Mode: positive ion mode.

Spectrum(title="S1", precursorMz=613.2882, z="1+", mz_values=[462.271, 126.023, 480.282, 498.292, 337.256, 209.134, 319.246, 516.302, 159.118, 199.149, 227.146, 208.065, 157.102, 213.165], intensity_values=[1.000, 0.750, 0.616, 0.429, 0.317, 0.218, 0.206, 0.191, 0.156, 0.151, 0.137, 0.128, 0.122, 0.117], ann=["", "C2H8NO3S+", "", "C23H48NO6S2+", "", "", "", "C26H46NO7S+ loss of H3NO3S", "C12H15+", "C15H19+", "", "C7H14NO4S+", "C12H13+", ""])
Assignment: Tentatively 3-Sulfocholyltaurine, CC(CCC(=O)NCCS(=O)(=O)O)C1CCC2C3C(O)CC4CC(OS(=O)(=O)O)CCC4(C)C3CC(O)C12C or a related isomer (C26H45NO10S2, [M+NH4]+). Class: Steroids and steroid derivatives. (p = 0.52). RT = 289 s.
Ranked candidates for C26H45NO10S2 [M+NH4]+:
3-Sulfocholyltaurine, CC(CCC(=O)NCCS(=O)(=O)O)C1CCC2C3C(O)CC4CC(OS(=O)(=O)O)CCC4(C)C3CC(O)C12C: 26%
CC(CCC(=O)NCCS(=O)(=O)O)C1CCC2C3C(OS(=O)(=O)O)CC4CC(O)CCC4(C)C3CC(O)C12C: 16%
other: 58%

Spectrum(title="S2", precursorMz=229.1458, z="1+", mz_values=[67.055, 109.102, 229.145, 109.066, 173.119, 81.071, 57.034, 107.087, 135.082, 123.082, 123.118, 155.108, 169.087, 193.124], intensity_values=[1.000, 0.796, 0.565, 0.379, 0.317, 0.299, 0.267, 0.192, 0.188, 0.128, 0.121, 0.118, 0.117, 0.113], ann=["C5H7+", "C8H13+", "C12H21O4+ precursor", "C7H9O+", "C9H17O3+ loss of C3H4O", "C6H9+", "C3H5O+", "C8H11+", "C9H11O+ loss of C3H10O3", "C8H11O+", "C9H15+", "C9H15O2+ loss of C3H6O2", "C9H13O3+ loss of C3H8O", "C12H17O2+ loss of 2 H2O"])
Assignment: C12H21O4+; most likely C12H20O4 as [M+H]+. No structure assigned. A better scan would help confirm this. (p = 0.82). RT = 289 s

Spectrum(title="S3", precursorMz=169.0878, mz_values=[109.066, 81.071, 123.081, 111.045, 79.055, 169.088, 109.103, 95.087, 67.055, 107.086, 127.077, 71.050, 66.013], intensity_values=[1.000, 0.708, 0.535, 0.240, 0.147, 0.107, 0.103, 0.082, 0.053, 0.050, 0.049, 0.049, 0.046], ann=["C7H9O+ loss of C2H4O2", "C6H9+ loss of C3H4O3", "C8H11O+ loss of CH2O2", "C6H7O2+ loss of C3H6O", "C6H7+ loss of C3H6O3", "C9H13O3+ precursor", "", "C7H11+ loss of C2H2O3", "C5H7+", "C8H11+ loss of CH2O3", "C7H11O2+ loss of C2H2O", "C4H7O+ loss of C5H6O2", ""])
Assignment: Ion formula probably C9H13O3+. A better scan would help confirm this. (p = 0.83). RT = 289 s.
Ranked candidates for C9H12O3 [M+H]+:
3-methyl-2-(3-oxobutyl)-2H-furan-5-one, CC(=O)CCC1OC(=O)C=C1C: 19%
3,5-dimethyl-5-(2-oxopropyl)furan-2-one, CC(=O)CC1(C)C=C(C)C(=O)O1: 10%
CC(=O)CCC1=C(C)COC1=O (in silico): 4%
other: 67%

Spectrum(title="S4", precursorMz=362.2572, z="1+", mz_values=[291.198, 309.208, 81.071, 79.055, 97.066, 67.055, 69.070, 137.097, 93.071, 107.086, 95.086, 109.066, 55.055, 173.119], intensity_values=[1.000, 0.810, 0.684, 0.578, 0.554, 0.506, 0.490, 0.423, 0.398, 0.398, 0.394, 0.378, 0.358, 0.357], ann=["C18H27O3+ loss of H9NO3", "C18H29O4+ loss of 2 H2O + NH3", "C6H9+", "C6H7+", "C6H9O+", "C5H7+", "C5H9+", "C9H13O+", "C7H9+", "C8H11+", "C7H11+", "C7H9O+", "C4H7+", "C9H17O3+"])
Assignment: C18H36NO6+; most likely C18H32O6 as [M+NH4]+. No structure assigned. A better scan would help confirm this. (p = 0.87). RT = 289 s.
Ranked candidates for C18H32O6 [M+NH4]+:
delta14-10-PhytoF, CCC(O)C=CC1OC(C(O)CCCCCCCC(=O)O)CC1O: 10%
delta14-9-PhytoF, CCC(O)C=CC(O)C1CC(O)C(CCCCCCCC(=O)O)O1: 5%
FA 18:2+4O, CCC(O)C1CC(O)C(C=CC(O)CCCCCCCC(=O)O)O1: 5%
delta10-13-PhytoF, CCC1OC(C(O)C=CC(O)CCCCCCCC(=O)O)CC1O: 4%
other: 76%

Spectrum(title="S5", precursorMz=503.2592, z="1+", mz_values=[272.130, 366.173, 138.093, 107.050, 503.258, 260.130, 154.088, 254.120, 200.109, 212.109, 94.066, 397.213], intensity_values=[1.000, 0.348, 0.314, 0.312, 0.128, 0.091, 0.079, 0.061, 0.045, 0.042, 0.036, 0.031], ann=["C16H18NO3+", "C22H24NO4+", "C8H12NO+", "C7H7O+", "C30H35N2O5+ precursor", "C15H18NO3+", "C8H12NO2+", "C16H16NO2+", "C13H14NO+", "C14H14NO+", "", ""])
Assignment: Ion formula probably C30H35N2O5+. (p = 0.64). RT = 290 s

Spectrum(title="S6", precursorMz=319.1684, z="1+", mz_values=[148.077, 166.088, 194.083, 273.162, 301.157, 106.066, 134.061, 319.168, 176.072, 124.077, 135.069, 291.174, 107.074, 136.077], intensity_values=[1.000, 0.768, 0.387, 0.251, 0.232, 0.136, 0.130, 0.087, 0.084, 0.072, 0.045, 0.044, 0.038, 0.037], ann=["C9H10NO+", "C9H12NO2+", "C10H12NO3+", "C16H21N2O2+ loss of CH2O2", "C17H21N2O3+ loss of H2O", "C7H8N+", "C8H8NO+", "C17H23N2O4+ precursor", "C10H10NO2+", "C7H10NO+", "", "C16H23N2O3+ loss of CO", "", ""])
Assignment: C17H23N2O4+; most likely C17H22N2O4 as [M+H]+. No structure assigned. A better scan would help confirm this. (p = 0.75). RT = 291 s

Spectrum(title="S7", precursorMz=130.1605, mz_values=[130.160, 88.113, 87.005, 74.097, 74.024, 57.071, 84.081, 113.965, 86.097, 85.065, 96.960, 77.999], intensity_values=[1.000, 0.480, 0.157, 0.114, 0.107, 0.074, 0.058, 0.040, 0.034, 0.025, 0.016, 0.016], ann=["C8H20N+ precursor", "C5H14N+ loss of C3H6", "", "C4H12N+ loss of C4H8", "", "C4H9+ loss of C4H11N", "", "", "C5H12N+ loss of C3H8", "", "", ""])
Assignment: Ion formula probably C8H20N+. A better scan would help confirm this. (p = 0.78). RT = 292 s

Spectrum(title="S8", precursorMz=613.2884, z="1+", mz_values=[462.271, 126.023, 480.282, 498.293, 337.255, 516.303, 319.246, 199.150, 159.118, 209.135, 227.145, 157.103, 145.103, 208.066], intensity_values=[1.000, 0.917, 0.675, 0.374, 0.269, 0.248, 0.193, 0.183, 0.182, 0.182, 0.169, 0.150, 0.141, 0.141], ann=["", "C2H8NO3S+", "", "C23H48NO6S2+", "", "C26H46NO7S+ loss of H3NO3S", "", "", "C12H15+", "", "", "C12H13+", "C11H13+", "C7H14NO4S+"])
Assignment: Tentatively 3-Sulfocholyltaurine, CC(CCC(=O)NCCS(=O)(=O)O)C1CCC2C3C(O)CC4CC(OS(=O)(=O)O)CCC4(C)C3CC(O)C12C or a related isomer (C26H45NO10S2, [M+NH4]+). (p = 0.52). RT = 292 s.
Ranked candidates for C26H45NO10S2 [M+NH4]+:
3-Sulfocholyltaurine, CC(CCC(=O)NCCS(=O)(=O)O)C1CCC2C3C(O)CC4CC(OS(=O)(=O)O)CCC4(C)C3CC(O)C12C: 26%
CC(CCC(=O)NCCS(=O)(=O)O)C1CCC2C3C(OS(=O)(=O)O)CC4CC(O)CCC4(C)C3CC(O)C12C: 16%
other: 58%

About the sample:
Source: Mus musculus
MS platform: Q Exactive
Project: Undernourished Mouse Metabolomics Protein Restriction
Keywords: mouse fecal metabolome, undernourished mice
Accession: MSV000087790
